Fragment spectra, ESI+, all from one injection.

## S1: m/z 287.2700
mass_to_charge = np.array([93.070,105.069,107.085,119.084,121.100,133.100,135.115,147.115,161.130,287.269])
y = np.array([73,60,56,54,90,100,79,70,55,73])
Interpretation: No confident formula. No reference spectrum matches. Elutes at 511 s.

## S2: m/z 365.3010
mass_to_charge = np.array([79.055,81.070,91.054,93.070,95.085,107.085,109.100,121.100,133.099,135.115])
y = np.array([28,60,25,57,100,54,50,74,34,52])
ion = ["C6H7+","C6H9+","C7H7+","C7H9+","C7H11+","C8H11+","C8H13+","C9H13+","","C10H15+"]
Interpretation: Tentative composition C23H41O3+. This ion alone may not settle the call. Elutes at 512 s.

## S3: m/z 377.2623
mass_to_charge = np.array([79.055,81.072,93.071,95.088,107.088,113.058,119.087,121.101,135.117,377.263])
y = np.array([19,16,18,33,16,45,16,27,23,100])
ion = ["C6H7+","","C7H9+","","","","","C9H13+","C10H15+","precursor"]
Interpretation: Tentative composition C21H38NaO4+. This spectrum alone may not be enough to confirm it. Elutes at 514 s.

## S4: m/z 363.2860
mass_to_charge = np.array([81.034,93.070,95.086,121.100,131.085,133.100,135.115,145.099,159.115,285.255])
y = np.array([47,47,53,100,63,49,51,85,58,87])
ion = ["C5H5O+","C7H9+","C7H11+","","","","","","",""]
Interpretation: Tentative composition C21H40NaO3+. This ion alone may not settle the call. Elutes at 519 s.

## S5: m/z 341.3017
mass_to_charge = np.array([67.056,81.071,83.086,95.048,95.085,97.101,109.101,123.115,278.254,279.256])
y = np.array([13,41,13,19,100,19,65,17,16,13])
ion = ["","C6H9+","C6H11+","C6H7O+","C7H11+","C7H13+","C8H13+","","",""]
Interpretation: Tentative composition C21H41O3+. This spectrum alone may not be enough to confirm it. Elutes at 520 s.

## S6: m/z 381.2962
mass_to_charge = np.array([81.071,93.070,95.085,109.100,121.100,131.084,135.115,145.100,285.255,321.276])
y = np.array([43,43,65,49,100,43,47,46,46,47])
ion = ["C6H9+","C7H9+","C7H11+","C8H13+","C9H13+","","","C11H13+","C21H33+","C21H37O2+"]
Interpretation: Tentative composition C23H41O4+. Elutes at 520 s.
Structure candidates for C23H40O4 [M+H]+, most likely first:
  Persin, CCCCCC=CCC=CCCCCCCCC(=O)CC(O)COC(C)=O: 0.16
  something else: 0.84

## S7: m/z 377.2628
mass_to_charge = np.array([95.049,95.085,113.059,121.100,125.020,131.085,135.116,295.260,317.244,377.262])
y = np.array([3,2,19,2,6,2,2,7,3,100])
ion = ["C6H7O+","C7H11+","C6H9O2+","","C4H6NaO3+","","","C17H36NaO2+","C19H34NaO2+","precursor"]
Interpretation: Tentative composition C21H38NaO4+. Elutes at 521 s.
Structure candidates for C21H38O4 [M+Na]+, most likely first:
  CCCCCCC=CCCCCCCCC(=O)CC(O)COC(C)=O (in silico): 0.13
  something else: 0.87

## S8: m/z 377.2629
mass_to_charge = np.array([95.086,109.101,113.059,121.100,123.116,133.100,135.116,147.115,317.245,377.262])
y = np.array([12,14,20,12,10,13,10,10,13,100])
ion = ["C7H11+","C8H13+","","","","","","","C19H34NaO2+","precursor"]
Interpretation: Tentative composition C21H38NaO4+. This spectrum alone may not be enough to confirm it. Elutes at 523 s.

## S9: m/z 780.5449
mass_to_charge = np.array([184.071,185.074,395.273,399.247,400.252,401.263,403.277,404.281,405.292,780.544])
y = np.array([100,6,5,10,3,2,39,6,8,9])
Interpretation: Tentative composition C44H79NO8P+. This scan alone may not settle the call. Elutes at 525 s.

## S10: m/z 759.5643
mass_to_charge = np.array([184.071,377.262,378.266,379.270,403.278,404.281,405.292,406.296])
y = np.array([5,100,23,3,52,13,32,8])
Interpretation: Candidate ion formulas, none certain: C41H80N2O8P+, score 0.13. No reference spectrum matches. Elutes at 525 s.

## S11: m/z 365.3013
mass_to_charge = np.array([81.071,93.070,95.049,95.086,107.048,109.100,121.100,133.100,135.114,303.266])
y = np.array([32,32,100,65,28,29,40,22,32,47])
ion = ["C6H9+","C7H9+","C6H7O+","C7H11+","C7H7O+","C8H13+","C9H13+","C10H13+","","C21H35O+"]
Interpretation: Tentative composition C23H41O3+. This spectrum alone may not be enough to confirm it. Elutes at 526 s.

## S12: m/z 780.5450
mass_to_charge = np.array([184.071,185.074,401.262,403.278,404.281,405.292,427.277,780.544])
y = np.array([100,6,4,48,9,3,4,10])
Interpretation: Tentative composition C44H79NO8P+. This scan alone may not settle the call. Elutes at 526 s.

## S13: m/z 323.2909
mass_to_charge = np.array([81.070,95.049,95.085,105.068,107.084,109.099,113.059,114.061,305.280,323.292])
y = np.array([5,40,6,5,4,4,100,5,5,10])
ion = ["C6H9+","C6H7O+","C7H11+","","C8H11+","","C6H9O2+","","","precursor"]
Interpretation: Ion C21H39O2+, likely [M+H]+ of C21H38O2; structure open. Elutes at 527 s.
Structure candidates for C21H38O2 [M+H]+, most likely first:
  pentadecyl (2E,4E)-hexa-2,4-dienoate, CC=CC=CC(=O)OCCCCCCCCCCCCCCC: 0.18
  something else: 0.82

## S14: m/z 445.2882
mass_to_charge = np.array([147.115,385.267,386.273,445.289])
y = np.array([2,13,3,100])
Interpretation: Composition C25H42NaO5+; not identified further. This scan alone may not settle the call. Elutes at 527 s.

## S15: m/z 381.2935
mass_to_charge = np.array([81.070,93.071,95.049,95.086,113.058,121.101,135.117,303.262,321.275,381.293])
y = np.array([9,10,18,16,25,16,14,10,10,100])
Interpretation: Neutral losses: C2H4O2 to 321.275. By mass alone: 95.086 C7H11+, 93.071 C7H9+, 81.070 C6H9+. Candidate ion formulas, none certain: C18H41N2O6+, score 0.10. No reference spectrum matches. Elutes at 528 s.

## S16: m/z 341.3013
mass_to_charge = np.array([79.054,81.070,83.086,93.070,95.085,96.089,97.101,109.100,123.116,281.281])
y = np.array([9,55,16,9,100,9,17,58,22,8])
ion = ["C6H7+","C6H9+","C6H11+","C7H9+","C7H11+","","C7H13+","C8H13+","C9H15+",""]
Interpretation: Tentative composition C21H41O3+. This ion alone may not settle the call. Elutes at 529 s.

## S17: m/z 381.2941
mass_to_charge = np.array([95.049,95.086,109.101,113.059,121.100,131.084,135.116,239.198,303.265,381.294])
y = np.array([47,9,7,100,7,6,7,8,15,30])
ion = ["C6H7O+","C7H11+","C8H13+","","","","","C13H28NaO2+","","precursor"]
Interpretation: Ion C21H42NaO4+, likely [M+Na]+ of C21H42O4; structure open. This ion alone may not settle the call. Elutes at 531 s.

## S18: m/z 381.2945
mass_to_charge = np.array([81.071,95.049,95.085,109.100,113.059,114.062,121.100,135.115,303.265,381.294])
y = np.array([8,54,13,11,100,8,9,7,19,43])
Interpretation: By mass alone: 81.071 C6H9+. No confident formula. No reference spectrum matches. Elutes at 532 s.

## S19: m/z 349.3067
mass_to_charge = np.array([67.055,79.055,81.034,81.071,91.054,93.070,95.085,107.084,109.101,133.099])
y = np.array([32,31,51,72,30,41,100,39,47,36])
ion = ["C5H7+","C6H7+","C5H5O+","C6H9+","C7H7+","C7H9+","C7H11+","C8H11+","C8H13+",""]
Interpretation: A weak lead: FA 21:3 ethyl ester, C23H40O2, [M+H]+. Elutes at 534 s.

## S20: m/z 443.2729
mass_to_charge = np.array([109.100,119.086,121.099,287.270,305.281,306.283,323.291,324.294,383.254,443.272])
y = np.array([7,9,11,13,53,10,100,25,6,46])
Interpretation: Tentative composition C25H40NaO5+. This scan alone may not settle the call. Elutes at 544 s.

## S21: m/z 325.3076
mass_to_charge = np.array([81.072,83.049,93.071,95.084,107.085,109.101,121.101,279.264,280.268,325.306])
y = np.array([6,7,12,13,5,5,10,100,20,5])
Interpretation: Neutral losses: C2H6O to 279.264. By mass alone: 93.071 C7H9+. No confident formula. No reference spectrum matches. Elutes at 553 s.

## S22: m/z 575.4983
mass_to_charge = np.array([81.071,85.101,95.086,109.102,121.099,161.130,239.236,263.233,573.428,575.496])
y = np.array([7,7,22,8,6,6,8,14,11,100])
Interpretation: By mass alone: 109.102 C8H13+, 95.086 C7H11+, 85.101 C6H13+, 81.071 C6H9+. No confident formula. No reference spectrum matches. Elutes at 554 s.

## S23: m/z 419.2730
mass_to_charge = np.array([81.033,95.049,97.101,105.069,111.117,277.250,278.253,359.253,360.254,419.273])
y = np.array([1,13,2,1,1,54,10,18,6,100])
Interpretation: Neutral losses: C2H4O2 to 359.253. Candidate ion formulas, none certain: C20H39N2O7+, score 0.24. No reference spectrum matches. Elutes at 555 s.

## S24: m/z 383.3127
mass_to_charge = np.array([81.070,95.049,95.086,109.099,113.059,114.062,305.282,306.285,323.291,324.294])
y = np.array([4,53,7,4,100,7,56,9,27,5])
ion = ["","C6H7O+","C7H11+","","C6H9O2+","","C21H37O+","","",""]
Interpretation: Ion C23H43O4+, likely [M+H]+ of C23H42O4; structure open. Elutes at 560 s.
Structure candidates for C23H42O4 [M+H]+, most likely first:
  [(E)-2-hydroxy-4-oxohenicos-5-enyl] acetate, CCCCCCCCCCCCCCCC=CC(=O)CC(O)COC(C)=O: 0.31
  [(2R,3R,4R)-4-hexadecyl-2-methyl-5-oxooxolan-3-yl] acetate, CCCCCCCCCCCCCCCCC1C(=O)OC(C)C1OC(C)=O: 0.04
  Plakevulin A, CCCCCCCCCCCCCCCCC1(O)C=CC(O)C1C(=O)OC: 0.04
  something else: 0.61

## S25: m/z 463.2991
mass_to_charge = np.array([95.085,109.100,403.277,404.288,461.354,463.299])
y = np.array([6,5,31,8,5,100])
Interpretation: Composition C25H44NaO6+; not identified further. This scan alone may not settle the call. Elutes at 565 s.

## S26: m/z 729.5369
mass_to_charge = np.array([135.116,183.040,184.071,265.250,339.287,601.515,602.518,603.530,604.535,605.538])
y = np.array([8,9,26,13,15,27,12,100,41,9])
ion = ["C10H15+","","","C18H33O+","C21H39O3+","","","","",""]
Interpretation: Tentatively CCCCCC=CCC=CCCCCCCCC(=O)OC(COC(=O)CCCCCCCCCCCCCCCCC)COP(=O)(O)OCC or a related isomer (C41H77O8P, [M+H]+). Elutes at 566 s.
Structure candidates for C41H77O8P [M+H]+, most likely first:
  CCCCCC=CCC=CCCCCCCCC(=O)OC(COC(=O)CCCCCCCCCCCCCCCCC)COP(=O)(O)OCC: 0.61
  something else: 0.39

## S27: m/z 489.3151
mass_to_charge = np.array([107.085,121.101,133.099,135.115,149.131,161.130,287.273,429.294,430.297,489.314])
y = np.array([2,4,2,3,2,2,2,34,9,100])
ion = ["C8H11+","","","","","","","C25H42NaO4+","","precursor"]
Interpretation: Ion C27H46NaO6+, likely [M+Na]+ of C27H46O6; structure open. Class: Prenol lipids. This scan alone may not settle the call. Elutes at 570 s.
Structure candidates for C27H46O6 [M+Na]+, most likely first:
  CC(=O)OCCC(CCCC1(C)C(C)CCC2(C)C(COC(C)=O)CCCC12)COC(C)=O (in silico): 0.09
  CC(=O)OCCC(C)CCC1(C)C(C)C(OC(C)=O)C(OC(C)=O)C2C(C)(C)CCCC21C (in silico): 0.04
  something else: 0.87

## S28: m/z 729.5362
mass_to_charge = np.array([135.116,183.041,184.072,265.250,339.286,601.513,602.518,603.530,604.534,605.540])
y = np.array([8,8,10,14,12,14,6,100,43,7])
ion = ["C10H15+","C5H12O5P+","","C18H33O+","C21H39O3+","","","","",""]
Interpretation: Ion C41H78O8P+, likely [M+H]+ of C41H77O8P; structure open. Class: Glycerophospholipids. Elutes at 576 s.
Structure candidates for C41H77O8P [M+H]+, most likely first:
  CCCCCCCCC=CCCCCCCCC(=O)OCC(COP(=O)(O)OCC)OC(=O)CCCCCCCC=CCCCCCCCC: 0.30
  CCCCCCCCC=CCCCCCCCC(=O)OCC(COP(=O)(OC)OC)OC(=O)CCCCCCCC=CCCCCCCCC: 0.07
  CCCCCCCC=CCCCCCCCC(=O)OCC(COP(=O)(O)OCC)OC(=O)CCCCCCCC=CCCCCCCCCC: 0.05
  something else: 0.58

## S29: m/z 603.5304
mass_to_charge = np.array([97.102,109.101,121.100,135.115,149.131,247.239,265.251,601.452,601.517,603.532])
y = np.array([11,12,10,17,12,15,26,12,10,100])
ion = ["C7H13+","C8H13+","C9H13+","C10H15+","C11H17+","","C18H33O+","","","precursor"]
Interpretation: Ion C39H71O4+, likely [M+H-H2O]+ of C39H72O5; structure open. Elutes at 576 s.

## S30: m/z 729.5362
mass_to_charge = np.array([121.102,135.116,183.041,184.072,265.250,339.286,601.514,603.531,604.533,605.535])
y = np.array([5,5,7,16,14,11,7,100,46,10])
ion = ["C9H13+","C10H15+","C5H12O5P+","","C18H33O+","C21H39O3+","","","",""]
Interpretation: Ion C41H78O8P+, likely [M+H]+ of C41H77O8P; structure open. Elutes at 578 s.
Structure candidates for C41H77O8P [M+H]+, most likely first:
  CCCCCCCCC=CCCCCCCCC(=O)OCC(COP(=O)(O)OCC)OC(=O)CCCCCCCC=CCCCCCCCC: 0.30
  CCCCCCCCC=CCCCCCCCC(=O)OCC(COP(=O)(OC)OC)OC(=O)CCCCCCCC=CCCCCCCCC: 0.07
  CCCCCCCC=CCCCCCCCC(=O)OCC(COP(=O)(O)OCC)OC(=O)CCCCCCCC=CCCCCCCCCC: 0.05
  something else: 0.58

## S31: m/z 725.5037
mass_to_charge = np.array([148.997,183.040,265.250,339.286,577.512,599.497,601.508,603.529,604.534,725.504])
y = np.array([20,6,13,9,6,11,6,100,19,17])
ion = ["","C5H12O5P+","C18H33O+","C21H39O3+","","","","","","precursor"]
Interpretation: Ion C41H74O8P+, likely [M+H]+ of C41H73O8P; structure open. This scan alone may not settle the call. Elutes at 585 s.
Structure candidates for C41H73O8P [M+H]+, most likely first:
  CCCCCC=CCC=CCCCCCCCC(=O)OCC(COP(=O)(O)OCC)OC(=O)CCCCCCCC=CCC=CCCCCC: 0.29
  CCC=CCC=CCC=CCCCCCCCCCC(=O)OC(COC(=O)CCCCCCCC=CCCCCCC)COP(=O)(O)OCC: 0.05
  something else: 0.66

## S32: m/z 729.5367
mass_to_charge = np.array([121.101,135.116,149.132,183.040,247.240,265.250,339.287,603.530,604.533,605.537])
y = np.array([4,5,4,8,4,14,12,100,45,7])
ion = ["C9H13+","C10H15+","C11H17+","C5H12O5P+","C18H31+","C18H33O+","C21H39O3+","","",""]
Interpretation: Ion C41H78O8P+, likely [M+H]+ of C41H77O8P; structure open. Elutes at 586 s.
Structure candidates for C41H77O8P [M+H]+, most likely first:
  CCCCCCCCC=CCCCCCCCC(=O)OCC(COP(=O)(O)OCC)OC(=O)CCCCCCCC=CCCCCCCCC: 0.30
  CCCCCCCCC=CCCCCCCCC(=O)OCC(COP(=O)(OC)OC)OC(=O)CCCCCCCC=CCCCCCCCC: 0.07
  CCCCCCCC=CCCCCCCCC(=O)OCC(COP(=O)(O)OCC)OC(=O)CCCCCCCC=CCCCCCCCCC: 0.05
  something else: 0.58

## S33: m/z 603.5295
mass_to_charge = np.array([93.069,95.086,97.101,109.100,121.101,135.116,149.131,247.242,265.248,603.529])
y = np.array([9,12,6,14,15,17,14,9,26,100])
ion = ["C7H9+","C7H11+","C7H13+","C8H13+","C9H13+","C10H15+","C11H17+","C18H31+","",""]
Interpretation: Composition C39H71O4+; not identified further. Elutes at 586 s.

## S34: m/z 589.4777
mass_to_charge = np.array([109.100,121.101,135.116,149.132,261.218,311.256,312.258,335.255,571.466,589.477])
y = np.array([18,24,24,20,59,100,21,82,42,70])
ion = ["C8H13+","C9H13+","C10H15+","C11H17+","","C19H35O3+","","C21H35O3+","C37H63O4+","precursor"]
Interpretation: Ion C37H65O5+, likely [M+H]+ of C37H64O5; structure open. Class: Glycerolipids. This scan alone may not settle the call. Elutes at 587 s.

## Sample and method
Source given for the study: food metagenome
Mass spectrometer: maXis
Extract: ethanol-water
Material: food
Method: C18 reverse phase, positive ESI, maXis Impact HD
Study: GFOP - Food - Plate1-26;28
Repository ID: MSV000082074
